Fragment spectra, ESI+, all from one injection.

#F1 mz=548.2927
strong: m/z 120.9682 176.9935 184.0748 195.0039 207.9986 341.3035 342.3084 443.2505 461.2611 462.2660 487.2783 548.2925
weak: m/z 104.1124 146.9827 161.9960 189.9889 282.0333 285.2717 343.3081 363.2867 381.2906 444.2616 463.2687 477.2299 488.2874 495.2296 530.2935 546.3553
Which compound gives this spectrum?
Ion formula C24H48NNaO9P+; adduct and structure open. Likely class: Glycerophospholipids. Estimated probability 1.00. tR 6.5 min.
Peak assignments: 548.2925 precursor; 487.2783 C23H45NaO7P+ (loss of CH3NO2); 341.3035 C21H41O3+; 184.0748 C12H10NO+; 120.9682 C2H2O4P+

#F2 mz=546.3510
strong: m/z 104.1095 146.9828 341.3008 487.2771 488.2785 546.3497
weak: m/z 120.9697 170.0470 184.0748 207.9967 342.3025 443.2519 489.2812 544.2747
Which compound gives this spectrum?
A weak lead: LPC 18:0, C26H54NO7P, [M+Na]+. Estimated probability 0.54. tR 6.4 min.
Peak assignments: 546.3497 precursor; 487.2771 C23H45NaO7P+ (loss of C3H9N); 207.9967 C3H8NNaO6P+; 184.0748 C12H10NO+

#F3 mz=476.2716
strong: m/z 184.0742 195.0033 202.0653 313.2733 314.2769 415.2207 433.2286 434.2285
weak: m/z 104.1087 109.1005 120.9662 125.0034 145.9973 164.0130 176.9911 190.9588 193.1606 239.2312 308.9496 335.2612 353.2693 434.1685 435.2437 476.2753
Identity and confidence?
A weak lead: LPE 16:0, C21H44NO7P, [M+Na]+. Estimated probability 0.66. tR 5.8 min.
Peak assignments: 476.2753 precursor; 434.2285 C18H38NNaO7P+ (loss of C3H6); 433.2286 C19H39NaO7P+ (loss of C2H5N); 415.2207 C19H37NaO6P+ (loss of C2H7NO); 313.2733 C19H37O3+; 195.0033 C3H9NaO6P+; 176.9911 C3H7NaO5P+

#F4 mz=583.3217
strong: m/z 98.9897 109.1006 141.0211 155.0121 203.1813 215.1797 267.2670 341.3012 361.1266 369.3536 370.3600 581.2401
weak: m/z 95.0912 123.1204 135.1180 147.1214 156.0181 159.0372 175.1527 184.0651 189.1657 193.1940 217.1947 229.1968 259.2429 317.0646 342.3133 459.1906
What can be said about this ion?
Tentative composition C32H48NaO8+. Estimated probability 0.52. tR 6.6 min.
Peak assignments: 369.3536 C27H45+; 267.2670 C18H35O+; 259.2429 C19H31+; 217.1947 C16H25+; 215.1797 C16H23+; 109.1006 C8H13+

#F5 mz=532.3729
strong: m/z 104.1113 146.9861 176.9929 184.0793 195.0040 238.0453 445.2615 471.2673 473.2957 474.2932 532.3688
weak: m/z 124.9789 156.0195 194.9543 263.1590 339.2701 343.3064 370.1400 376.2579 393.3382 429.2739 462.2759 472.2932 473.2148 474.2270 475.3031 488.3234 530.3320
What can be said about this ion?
A weak lead: LPC O-18:0, C26H56NO6P, [M+Na]+. tR 6.6 min.

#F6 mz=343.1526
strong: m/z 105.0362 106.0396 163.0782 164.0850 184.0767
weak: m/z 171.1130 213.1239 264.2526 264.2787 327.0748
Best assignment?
Ion formula C20H23O5+; adduct and structure open. A better scan would help confirm this. Much of the strong signal is not assigned to this ion. tR 6.4 min.

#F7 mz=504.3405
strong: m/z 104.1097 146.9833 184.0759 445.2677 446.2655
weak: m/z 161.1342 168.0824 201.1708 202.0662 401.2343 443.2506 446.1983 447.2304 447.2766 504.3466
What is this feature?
Tentative composition C24H52NNaO6P+. Likely class: Glycerophospholipids. Estimated probability 0.62. tR 6.0 min.
Peak assignments: 504.3466 precursor; 446.2655 C20H42NNaO6P+ (loss of C4H10); 445.2677 C21H43NaO6P+ (loss of C3H9N); 146.9833 C4H4O4P+

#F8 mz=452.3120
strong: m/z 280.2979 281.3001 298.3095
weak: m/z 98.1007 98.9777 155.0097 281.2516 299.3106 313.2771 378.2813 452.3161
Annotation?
A weak lead: LPE O-17:1, C22H46NO6P, [M+H]+. Estimated probability 0.62. tR 6.2 min.
Peak assignments: 452.3161 precursor; 298.3095 C19H40NO+; 280.2979 C19H38N+; 155.0097 C3H8O5P+

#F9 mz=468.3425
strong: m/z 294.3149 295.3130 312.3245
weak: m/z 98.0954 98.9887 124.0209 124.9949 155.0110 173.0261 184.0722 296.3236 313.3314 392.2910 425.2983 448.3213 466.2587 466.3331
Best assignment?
Likely the lipid LPE O-18:0 (C23H50NO6P, [M+H]+). Estimated probability 0.87. tR 6.5 min.
Peak assignments: 312.3245 C20H42NO+; 294.3149 C20H40N+; 184.0722 C5H15NO4P+; 155.0110 C3H8O5P+

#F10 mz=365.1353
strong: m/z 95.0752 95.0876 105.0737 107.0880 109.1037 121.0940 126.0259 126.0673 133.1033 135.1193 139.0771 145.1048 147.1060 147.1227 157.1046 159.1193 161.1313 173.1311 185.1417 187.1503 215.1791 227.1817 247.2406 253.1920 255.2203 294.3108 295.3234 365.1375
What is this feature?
Tentative composition C20H22NaO5+. A better scan would help confirm this. tR 6.6 min.

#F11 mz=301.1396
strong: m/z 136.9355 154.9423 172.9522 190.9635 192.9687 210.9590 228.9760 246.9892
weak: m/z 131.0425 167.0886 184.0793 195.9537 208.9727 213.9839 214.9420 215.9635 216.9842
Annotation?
Tentative composition C16H22NaO4+. Another ion of the same compound would help confirm this. Much of the strong signal is not assigned to this ion. tR 6.3 min.

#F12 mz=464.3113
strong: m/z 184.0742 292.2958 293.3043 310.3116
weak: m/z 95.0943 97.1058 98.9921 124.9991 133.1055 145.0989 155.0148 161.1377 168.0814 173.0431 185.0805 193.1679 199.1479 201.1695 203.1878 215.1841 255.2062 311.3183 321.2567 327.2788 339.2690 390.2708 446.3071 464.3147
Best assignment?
Ion formula C23H47NO6P+; adduct and structure open. tR 6.1 min.

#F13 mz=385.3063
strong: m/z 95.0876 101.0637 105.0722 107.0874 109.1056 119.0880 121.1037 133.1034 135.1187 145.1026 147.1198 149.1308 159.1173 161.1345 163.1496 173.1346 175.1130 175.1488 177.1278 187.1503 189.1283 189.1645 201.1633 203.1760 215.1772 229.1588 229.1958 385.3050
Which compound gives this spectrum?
Tentative composition C26H41O2+. Another ion of the same compound would help confirm this. Much of the strong signal is not assigned to this ion. tR 6.7 min.

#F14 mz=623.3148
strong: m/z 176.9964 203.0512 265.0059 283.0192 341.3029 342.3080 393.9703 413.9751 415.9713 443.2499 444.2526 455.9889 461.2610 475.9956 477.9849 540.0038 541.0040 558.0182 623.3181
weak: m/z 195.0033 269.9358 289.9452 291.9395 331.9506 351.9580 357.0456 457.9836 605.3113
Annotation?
Ion formula C27H53NaO12P+; adduct and structure open. A better scan would help confirm this. tR 6.7 min.

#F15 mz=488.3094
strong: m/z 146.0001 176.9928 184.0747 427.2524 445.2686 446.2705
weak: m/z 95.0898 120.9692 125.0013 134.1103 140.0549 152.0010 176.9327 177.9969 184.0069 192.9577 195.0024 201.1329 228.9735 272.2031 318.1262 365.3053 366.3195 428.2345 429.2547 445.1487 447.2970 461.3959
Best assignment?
A weak lead: LPE O-18:1, C23H48NO6P, [M+Na]+. Estimated probability 0.68. tR 6.5 min.
Peak assignments: 445.2686 C21H43NaO6P+ (loss of C2H5N); 195.0024 C3H9NaO6P+; 176.9928 C3H7NaO5P+; 146.0001 C4H5NO3P+; 120.9692 C2H2O4P+

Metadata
Source given for the study: animalia
Mass spectrometer: maXis
Preparation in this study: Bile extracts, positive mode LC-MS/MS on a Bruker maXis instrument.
Sample metadata: method: positive mode LC-MS/MS, maXis; material: bile
Project: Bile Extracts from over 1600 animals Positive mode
Keywords: Bile Acids, Animals, Bile Salts
MassIVE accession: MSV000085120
